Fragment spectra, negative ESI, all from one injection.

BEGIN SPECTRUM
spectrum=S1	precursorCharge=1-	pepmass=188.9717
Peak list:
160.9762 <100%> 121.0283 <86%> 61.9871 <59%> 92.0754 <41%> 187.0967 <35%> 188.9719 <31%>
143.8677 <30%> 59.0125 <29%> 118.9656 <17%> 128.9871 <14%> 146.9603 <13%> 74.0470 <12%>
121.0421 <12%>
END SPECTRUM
Losses from the precursor: CO to 160.9762, C2H2O to 146.9603. RT = 13.3 min Energy setting: 24.

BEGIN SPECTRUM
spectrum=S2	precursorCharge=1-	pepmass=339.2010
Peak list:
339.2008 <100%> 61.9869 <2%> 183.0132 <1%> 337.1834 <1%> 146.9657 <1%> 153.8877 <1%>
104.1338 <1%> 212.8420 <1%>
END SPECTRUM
Best ion formula, uncertain: C19H31O3S-. A better scan would help confirm this. RT = 13.4 min Energy setting: 24.

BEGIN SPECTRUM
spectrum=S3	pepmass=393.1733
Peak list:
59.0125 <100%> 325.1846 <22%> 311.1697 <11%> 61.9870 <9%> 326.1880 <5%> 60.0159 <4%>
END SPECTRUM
Best ion formula, uncertain: C19H30NaO5S-. This ion alone may not settle the call. RT = 13.4 min Energy setting: 24.

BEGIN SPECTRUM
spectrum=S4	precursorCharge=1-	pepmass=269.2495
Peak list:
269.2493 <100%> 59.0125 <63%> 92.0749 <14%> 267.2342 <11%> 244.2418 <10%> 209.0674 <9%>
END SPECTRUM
C17H33O2-; most likely C17H34O2 as [M-H]-. No structure assigned. The spectrum may be mixed. RT = 13.3 min Energy setting: 24.

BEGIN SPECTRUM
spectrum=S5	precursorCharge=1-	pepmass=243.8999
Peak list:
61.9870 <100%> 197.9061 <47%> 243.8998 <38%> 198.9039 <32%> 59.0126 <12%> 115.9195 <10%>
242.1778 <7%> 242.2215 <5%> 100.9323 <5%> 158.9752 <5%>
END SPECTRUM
Reads as inorganic or metal-containing ion. RT = 13.3 min Energy setting: 24.

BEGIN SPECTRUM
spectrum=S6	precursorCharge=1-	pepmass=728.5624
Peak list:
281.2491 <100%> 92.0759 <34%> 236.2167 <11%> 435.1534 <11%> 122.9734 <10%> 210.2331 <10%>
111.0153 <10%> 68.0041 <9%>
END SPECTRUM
C41H79NO7P-; most likely C41H80NO7P as [M-H]-. No structure assigned. RT = 13.4 min Energy setting: 24.

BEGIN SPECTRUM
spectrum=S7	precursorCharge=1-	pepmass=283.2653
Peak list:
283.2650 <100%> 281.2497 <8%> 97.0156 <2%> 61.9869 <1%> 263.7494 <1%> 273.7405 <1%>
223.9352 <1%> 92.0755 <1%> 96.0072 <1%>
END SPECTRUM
Composition C18H35O2-; not identified further. Possibly formed in the source. RT = 13.4 min Energy setting: 24.

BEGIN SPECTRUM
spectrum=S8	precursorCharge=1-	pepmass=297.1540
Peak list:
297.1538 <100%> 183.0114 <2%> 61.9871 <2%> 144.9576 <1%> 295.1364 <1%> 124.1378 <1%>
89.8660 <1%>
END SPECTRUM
Composition C16H25O3S-; not identified further. A better scan would help confirm this. RT = 13.4 min Energy setting: 24.

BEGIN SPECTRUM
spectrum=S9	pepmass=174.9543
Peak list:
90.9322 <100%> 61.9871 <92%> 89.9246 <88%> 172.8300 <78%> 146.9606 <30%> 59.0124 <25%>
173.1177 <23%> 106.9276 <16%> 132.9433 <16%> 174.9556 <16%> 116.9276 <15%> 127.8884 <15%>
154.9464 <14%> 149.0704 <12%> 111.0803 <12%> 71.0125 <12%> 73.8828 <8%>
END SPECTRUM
Reads as inorganic or metal-containing ion. RT = 13.4 min Energy setting: 24.

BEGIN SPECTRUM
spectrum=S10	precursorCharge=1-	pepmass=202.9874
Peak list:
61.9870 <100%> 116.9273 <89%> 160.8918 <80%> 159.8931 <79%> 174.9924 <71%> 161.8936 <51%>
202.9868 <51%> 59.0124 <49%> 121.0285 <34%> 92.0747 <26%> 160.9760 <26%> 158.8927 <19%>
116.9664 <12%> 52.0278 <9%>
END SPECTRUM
Reads as inorganic or metal-containing ion. A better scan would help confirm this. RT = 13.3 min Energy setting: 24.

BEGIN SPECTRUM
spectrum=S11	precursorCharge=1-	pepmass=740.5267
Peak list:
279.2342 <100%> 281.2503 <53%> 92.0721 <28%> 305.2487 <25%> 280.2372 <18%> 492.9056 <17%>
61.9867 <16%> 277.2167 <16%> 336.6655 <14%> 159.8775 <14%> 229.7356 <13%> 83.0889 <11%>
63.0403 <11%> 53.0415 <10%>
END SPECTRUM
Composition C41H75NO8P-; not identified further. RT = 13.3 min Energy setting: 24.

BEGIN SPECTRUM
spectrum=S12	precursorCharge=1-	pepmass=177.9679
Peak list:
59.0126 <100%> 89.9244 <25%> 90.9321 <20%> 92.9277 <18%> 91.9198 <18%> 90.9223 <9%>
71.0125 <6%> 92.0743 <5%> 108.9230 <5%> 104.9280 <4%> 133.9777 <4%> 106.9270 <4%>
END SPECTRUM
Reads as inorganic or metal-containing ion. RT = 13.4 min Energy setting: 24.

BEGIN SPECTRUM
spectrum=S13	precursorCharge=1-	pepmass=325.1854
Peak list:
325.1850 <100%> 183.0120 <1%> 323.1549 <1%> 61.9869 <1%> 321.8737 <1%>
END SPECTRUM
Composition C18H29O3S-; not identified further. A better scan would help confirm this. RT = 13.3 min Energy setting: 24.

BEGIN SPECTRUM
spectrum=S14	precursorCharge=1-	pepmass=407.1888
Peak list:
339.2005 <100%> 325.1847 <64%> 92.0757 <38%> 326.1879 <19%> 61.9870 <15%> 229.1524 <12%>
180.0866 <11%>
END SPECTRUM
Best ion formula, uncertain: C20H32NaO5S-. This ion alone may not settle the call. RT = 13.4 min Energy setting: 24.

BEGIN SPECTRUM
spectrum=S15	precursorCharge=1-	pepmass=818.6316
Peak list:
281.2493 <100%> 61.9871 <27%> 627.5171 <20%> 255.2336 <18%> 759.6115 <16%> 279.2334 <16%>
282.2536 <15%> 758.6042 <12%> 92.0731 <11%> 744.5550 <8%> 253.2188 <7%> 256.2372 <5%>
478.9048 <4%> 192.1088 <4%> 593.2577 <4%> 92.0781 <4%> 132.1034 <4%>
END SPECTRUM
Best ion formula, uncertain: C45H89NO9P-. The call may need more than this one scan. RT = 13.3 min Energy setting: 24.

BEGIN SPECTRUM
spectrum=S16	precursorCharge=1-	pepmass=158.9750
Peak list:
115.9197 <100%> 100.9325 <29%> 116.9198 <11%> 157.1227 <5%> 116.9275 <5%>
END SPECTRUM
Reads as inorganic or metal-containing ion. RT = 13.4 min Energy setting: 24.

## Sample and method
Organism: Homo sapiens
MS platform: Thermo Q Exactive Orbitrap
Preparation in this study: Cells extracted with cold methanol (2e6 cells/mL), 30 min at -20C, clarified by centrifugation. Reversed-phase UPLC HSS T3, Q Exactive Orbitrap, top10 DDA, positive and negative modes; LipidSearch.
This injection: material: cultured cells; strain: mobilized peripheral blood CD34+ cells; group: mPB-CD34+; chromatography: Reversed phase; ACQUITY UPLC HSS T3 (150 x 2.1mm,1.8um)
Title: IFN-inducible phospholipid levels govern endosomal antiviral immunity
